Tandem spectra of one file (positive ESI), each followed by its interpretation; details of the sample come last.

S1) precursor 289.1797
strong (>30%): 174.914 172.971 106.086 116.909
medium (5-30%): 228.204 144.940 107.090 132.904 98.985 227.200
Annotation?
Formula: undetermined. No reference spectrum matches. Eluted at 83.7 min.

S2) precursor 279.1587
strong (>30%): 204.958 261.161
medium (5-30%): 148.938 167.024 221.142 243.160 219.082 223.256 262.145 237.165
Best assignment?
Tentative composition C16H23O4+. Some main peaks are unassigned, so the spectrum may be mixed. Eluted at 81.7 min.

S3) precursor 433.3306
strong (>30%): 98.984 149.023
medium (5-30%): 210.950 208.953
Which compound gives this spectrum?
Tentative composition C27H45O4+. Some main peaks are unassigned, so the spectrum may be mixed. Eluted at 83.1 min.

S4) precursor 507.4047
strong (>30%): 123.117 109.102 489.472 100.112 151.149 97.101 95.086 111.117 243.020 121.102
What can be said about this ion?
Fragments with one fitting formula: 151.149 C11H19+, 123.117 C9H15+, 121.102 C9H13+, 111.117 C8H15+, 109.102 C8H13+, 100.112 C6H14N+, 97.101 C7H13+, 95.086 C7H11+. Formula: undetermined. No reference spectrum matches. Eluted at 83.5 min.

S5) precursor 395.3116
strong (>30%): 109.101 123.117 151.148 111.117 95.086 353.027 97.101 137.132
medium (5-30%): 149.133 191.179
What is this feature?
Fragments with one fitting formula: 151.148 C11H19+, 149.133 C11H17+, 137.132 C10H17+, 123.117 C9H15+, 111.117 C8H15+, 109.101 C8H13+, 97.101 C7H13+, 95.086 C7H11+. Formula: undetermined. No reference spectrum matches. Eluted at 82.7 min.

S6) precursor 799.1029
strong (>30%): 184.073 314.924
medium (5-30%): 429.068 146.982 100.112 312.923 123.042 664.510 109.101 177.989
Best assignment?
Fragments with one fitting formula: 109.101 C8H13+, 100.112 C6H14N+. Formula: undetermined. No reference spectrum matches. Eluted at 82.0 min.

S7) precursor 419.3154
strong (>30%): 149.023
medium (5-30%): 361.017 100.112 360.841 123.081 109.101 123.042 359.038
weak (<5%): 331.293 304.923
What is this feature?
Tentatively Diisononyl phthalate, CC(C)CCCCCCOC(=O)c1ccccc1C(=O)OCCCCCCC(C)C or a related isomer (C26H42O4, [M+H]+). Eluted at 81.8 min.
Candidates for C26H42O4 [M+H]+, with the chance of each: Diisononyl phthalate, CC(C)CCCCCCOC(=O)c1ccccc1C(=O)OCCCCCCC(C)C: 0.50; other: 0.50

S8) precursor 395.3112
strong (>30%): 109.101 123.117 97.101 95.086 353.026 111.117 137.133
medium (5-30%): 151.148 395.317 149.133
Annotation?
Fragments with one fitting formula: 151.148 C11H19+, 149.133 C11H17+, 137.133 C10H17+, 123.117 C9H15+, 111.117 C8H15+, 109.101 C8H13+, 97.101 C7H13+, 95.086 C7H11+. Tentative formulas, best first: C19H43N2O6+, score 0.09. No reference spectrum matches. Eluted at 81.7 min.

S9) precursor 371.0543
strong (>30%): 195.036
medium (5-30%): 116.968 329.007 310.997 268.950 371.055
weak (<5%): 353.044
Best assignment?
Reads as metal adduct ion. Eluted at 81.6 min.

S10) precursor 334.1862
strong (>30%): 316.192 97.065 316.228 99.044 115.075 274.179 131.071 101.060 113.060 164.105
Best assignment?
Tentative composition C15H28NO7+. The call may need more than this one scan. Eluted at 83.6 min.

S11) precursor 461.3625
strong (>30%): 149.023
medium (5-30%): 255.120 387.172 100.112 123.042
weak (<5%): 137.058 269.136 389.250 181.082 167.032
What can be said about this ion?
C29H49O4+; most likely C29H48O4 as [M+H]+. No structure assigned. Class: Benzene and substituted derivatives. A better scan would help confirm this. Eluted at 82.8 min.
Candidates for C29H48O4 [M+H]+, with the chance of each: 1-O-decyl 2-O-undecyl benzene-1,2-dicarboxylate, CCCCCCCCCCCOC(=O)c1ccccc1C(=O)OCCCCCCCCCC: 0.13; 2-henicosoxycarbonylbenzoic acid, CCCCCCCCCCCCCCCCCCCCCOC(=O)c1ccccc1C(=O)O: 0.08; other: 0.79

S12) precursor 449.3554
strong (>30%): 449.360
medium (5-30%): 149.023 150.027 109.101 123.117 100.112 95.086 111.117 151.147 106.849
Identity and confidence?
Fragments with one fitting formula: 123.117 C9H15+, 111.117 C8H15+, 109.101 C8H13+, 100.112 C6H14N+, 95.086 C7H11+. Formula: undetermined. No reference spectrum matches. Eluted at 81.9 min.

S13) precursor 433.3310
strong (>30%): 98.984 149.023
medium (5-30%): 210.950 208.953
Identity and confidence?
Tentative composition C27H45O4+. Some main peaks are unassigned, so the spectrum may be mixed. Eluted at 82.0 min.

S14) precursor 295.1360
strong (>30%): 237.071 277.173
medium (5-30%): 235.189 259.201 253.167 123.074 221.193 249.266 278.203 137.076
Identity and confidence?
Reads as siloxane background ion. A better scan would help confirm this. Eluted at 81.8 min.

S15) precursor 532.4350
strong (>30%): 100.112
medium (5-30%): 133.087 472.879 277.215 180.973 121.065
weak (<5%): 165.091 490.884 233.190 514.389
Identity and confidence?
Tentative composition C33H58NO4+. A better scan would help confirm this. Eluted at 83.2 min.

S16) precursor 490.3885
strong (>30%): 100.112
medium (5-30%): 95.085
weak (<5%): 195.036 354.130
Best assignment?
Tentative composition C30H52NO4+. A better scan would help confirm this. Eluted at 82.4 min.

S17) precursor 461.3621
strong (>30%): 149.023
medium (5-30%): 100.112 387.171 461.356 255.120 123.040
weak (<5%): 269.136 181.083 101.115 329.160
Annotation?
C29H49O4+; most likely C29H48O4 as [M+H]+. No structure assigned. Class: Benzene and substituted derivatives. A better scan would help confirm this. Eluted at 81.8 min.
Candidates for C29H48O4 [M+H]+, with the chance of each: 1-O-decyl 2-O-undecyl benzene-1,2-dicarboxylate, CCCCCCCCCCCOC(=O)c1ccccc1C(=O)OCCCCCCCCCC: 0.13; 2-henicosoxycarbonylbenzoic acid, CCCCCCCCCCCCCCCCCCCCCOC(=O)c1ccccc1C(=O)O: 0.08; other: 0.79

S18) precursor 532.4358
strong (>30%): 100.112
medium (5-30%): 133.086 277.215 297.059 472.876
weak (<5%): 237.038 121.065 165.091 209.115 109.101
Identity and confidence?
Tentative composition C33H58NO4+. A better scan would help confirm this. Eluted at 81.2 min.

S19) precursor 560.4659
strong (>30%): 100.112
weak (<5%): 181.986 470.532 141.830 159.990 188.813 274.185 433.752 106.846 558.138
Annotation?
Tentative composition C35H62NO4+. Eluted at 81.9 min.

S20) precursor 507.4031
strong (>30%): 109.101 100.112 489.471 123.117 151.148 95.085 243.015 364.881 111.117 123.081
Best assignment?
Fragments with one fitting formula: 151.148 C11H19+, 123.117 C9H15+, 123.081 C8H11O+, 111.117 C8H15+, 109.101 C8H13+, 100.112 C6H14N+, 95.085 C7H11+. Formula: undetermined. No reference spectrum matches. Eluted at 81.5 min.

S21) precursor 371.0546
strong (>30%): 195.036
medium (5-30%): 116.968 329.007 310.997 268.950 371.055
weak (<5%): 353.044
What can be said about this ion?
Reads as metal adduct ion. Eluted at 83.6 min.

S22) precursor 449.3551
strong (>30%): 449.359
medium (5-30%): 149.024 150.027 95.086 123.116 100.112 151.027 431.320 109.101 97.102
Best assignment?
Fragments with one fitting formula: 123.116 C9H15+, 109.101 C8H13+, 100.112 C6H14N+, 97.102 C7H13+, 95.086 C7H11+. Formula: undetermined. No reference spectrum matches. Eluted at 82.9 min.

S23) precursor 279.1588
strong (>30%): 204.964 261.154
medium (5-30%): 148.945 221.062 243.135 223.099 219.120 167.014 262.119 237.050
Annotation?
Tentative composition C16H23O4+. Some main peaks are unassigned, so the spectrum may be mixed. Eluted at 82.7 min.

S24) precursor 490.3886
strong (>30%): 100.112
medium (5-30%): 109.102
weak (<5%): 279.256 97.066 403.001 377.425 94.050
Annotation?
Tentative composition C30H52NO4+. A better scan would help confirm this. Eluted at 81.4 min.
Candidates for C30H48O4 [M+NH4]+, with the chance of each: Hederagenin, CC1(C)CCC2(C(=O)O)CCC3(C)C(=CCC4C5(C)CCC(O)C(C)(CO)C5CCC43C)C2C1: 0.08; Maslinic acid, CC1(C)CCC2(C(=O)O)CCC3(C)C(=CCC4C5(C)CC(O)C(O)C(C)(C)C5CCC43C)C2C1: 0.03; Corosolic acid, CC1CCC2(C(=O)O)CCC3(C)C(=CCC4C5(C)CC(O)C(O)C(C)(C)C5CCC43C)C2C1C: 0.03; other: 0.86

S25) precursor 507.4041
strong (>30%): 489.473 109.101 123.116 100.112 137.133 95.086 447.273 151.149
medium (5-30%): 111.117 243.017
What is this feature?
Fragments with one fitting formula: 151.149 C11H19+, 137.133 C10H17+, 123.116 C9H15+, 111.117 C8H15+, 109.101 C8H13+, 100.112 C6H14N+, 95.086 C7H11+. Formula: undetermined. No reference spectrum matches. Eluted at 82.5 min.

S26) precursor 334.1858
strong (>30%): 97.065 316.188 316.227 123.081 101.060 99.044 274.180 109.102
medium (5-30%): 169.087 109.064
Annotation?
Fragments with one fitting formula: 123.081 C8H11O+, 109.102 C8H13+, 101.060 C5H9O2+, 99.044 C5H7O2+, 97.065 C6H9O+. Formula: undetermined. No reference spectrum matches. Eluted at 81.6 min.

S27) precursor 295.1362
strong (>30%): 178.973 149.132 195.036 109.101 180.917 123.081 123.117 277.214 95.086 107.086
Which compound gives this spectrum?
Fragments with one fitting formula: 149.132 C11H17+, 123.117 C9H15+, 123.081 C8H11O+, 109.101 C8H13+, 107.086 C8H11+, 95.086 C7H11+. Formula: undetermined. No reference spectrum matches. Eluted at 82.8 min.

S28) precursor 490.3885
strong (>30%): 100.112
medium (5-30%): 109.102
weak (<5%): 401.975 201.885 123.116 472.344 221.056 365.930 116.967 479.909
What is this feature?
Tentative composition C30H52NO4+. A better scan would help confirm this. Eluted at 83.5 min.
Candidates, with the chance of each: Hederagenin, CC1(C)CCC2(C(=O)O)CCC3(C)C(=CCC4C5(C)CCC(O)C(C)(CO)C5CCC43C)C2C1 as [M+NH4]+: 0.08; CC(CCC(=O)O)C1CCC2C3CCC4CC(OC(=O)CCCN(C)C)CCC4(C)C3CCC12C as [M+H]+: 0.03; Maslinic acid, CC1(C)CCC2(C(=O)O)CCC3(C)C(=CCC4C5(C)CC(O)C(O)C(C)(C)C5CCC43C)C2C1 as [M+NH4]+: 0.03; other: 0.86

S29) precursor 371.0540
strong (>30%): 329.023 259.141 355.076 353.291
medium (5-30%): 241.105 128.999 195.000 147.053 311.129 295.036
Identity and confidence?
Reads as metal adduct ion. A better scan would help confirm this. Eluted at 82.7 min.

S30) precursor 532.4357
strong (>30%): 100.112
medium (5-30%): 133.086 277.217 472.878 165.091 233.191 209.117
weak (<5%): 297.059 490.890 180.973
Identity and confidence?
Tentative composition C33H58NO4+. A better scan would help confirm this. Eluted at 82.2 min.

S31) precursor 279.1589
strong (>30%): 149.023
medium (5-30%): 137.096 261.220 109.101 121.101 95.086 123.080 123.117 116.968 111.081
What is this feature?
Tentatively Dibutyl phthalate, CCCCOC(=O)c1ccccc1C(=O)OCCCC or a related isomer (C16H22O4, [M+H]+). Class: Benzene and substituted derivatives. Eluted at 83.8 min.

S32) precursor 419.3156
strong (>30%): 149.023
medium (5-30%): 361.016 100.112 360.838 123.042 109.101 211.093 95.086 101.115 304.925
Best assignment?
Tentatively Diisononyl phthalate, CC(C)CCCCCCOC(=O)c1ccccc1C(=O)OCCCCCCC(C)C or a related isomer (C26H42O4, [M+H]+). Eluted at 82.9 min.
Candidates for C26H42O4 [M+H]+, with the chance of each: Diisononyl phthalate, CC(C)CCCCCCOC(=O)c1ccccc1C(=O)OCCCCCCC(C)C: 0.49; other: 0.51

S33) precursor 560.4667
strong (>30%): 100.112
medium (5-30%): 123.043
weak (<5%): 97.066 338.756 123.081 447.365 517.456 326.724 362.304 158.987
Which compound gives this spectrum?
Tentative composition C35H62NO4+. A better scan would help confirm this. Eluted at 83.0 min.

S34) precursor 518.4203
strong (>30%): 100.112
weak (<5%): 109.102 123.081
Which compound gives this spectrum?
Tentative composition C32H56NO4+. A better scan would help confirm this. Eluted at 81.5 min.

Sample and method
Organism: Mus musculus
Instrument: LTQ Orbitrap Velos Pro
Material: lung
Time: 2 days
Method: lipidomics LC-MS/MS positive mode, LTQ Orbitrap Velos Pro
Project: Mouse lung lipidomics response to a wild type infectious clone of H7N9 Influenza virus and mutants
Tags: omics, lipidomics, H7N9
